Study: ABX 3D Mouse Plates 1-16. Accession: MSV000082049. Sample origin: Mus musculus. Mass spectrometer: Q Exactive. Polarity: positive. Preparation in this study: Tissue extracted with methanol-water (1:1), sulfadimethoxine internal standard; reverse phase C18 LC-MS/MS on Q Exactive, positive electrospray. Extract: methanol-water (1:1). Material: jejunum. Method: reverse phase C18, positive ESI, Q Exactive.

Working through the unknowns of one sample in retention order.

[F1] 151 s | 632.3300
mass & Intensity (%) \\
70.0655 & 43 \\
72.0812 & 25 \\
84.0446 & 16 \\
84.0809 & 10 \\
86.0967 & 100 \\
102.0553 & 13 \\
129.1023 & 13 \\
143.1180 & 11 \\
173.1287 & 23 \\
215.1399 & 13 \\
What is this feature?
Low-mass fragments fit 173.1287 C8H17N2O2+, 143.1180 C7H15N2O+, 129.1023 C6H13N2O+, 102.0553 C4H8NO2+, 86.0967 C5H12N+, 84.0809 C5H10N+, 84.0446 C4H6NO+, 72.0812 C4H10N+, 70.0655 C4H8N+.

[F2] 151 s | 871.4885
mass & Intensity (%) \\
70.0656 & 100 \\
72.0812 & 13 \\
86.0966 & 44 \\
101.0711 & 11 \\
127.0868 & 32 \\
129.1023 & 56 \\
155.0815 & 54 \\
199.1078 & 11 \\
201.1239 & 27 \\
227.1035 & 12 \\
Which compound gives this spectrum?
Low-mass fragments fit 155.0815 C7H11N2O2+, 129.1023 C6H13N2O+, 127.0868 C6H11N2O+, 101.0711 C4H9N2O+, 86.0966 C5H12N+, 72.0812 C4H10N+, 70.0656 C4H8N+.

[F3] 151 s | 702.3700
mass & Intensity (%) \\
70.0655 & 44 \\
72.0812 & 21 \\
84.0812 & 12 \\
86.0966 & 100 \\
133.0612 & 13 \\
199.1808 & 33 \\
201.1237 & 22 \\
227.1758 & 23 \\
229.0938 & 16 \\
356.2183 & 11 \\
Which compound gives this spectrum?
Low-mass fragments fit 86.0966 C5H12N+, 84.0812 C5H10N+, 72.0812 C4H10N+, 70.0655 C4H8N+.
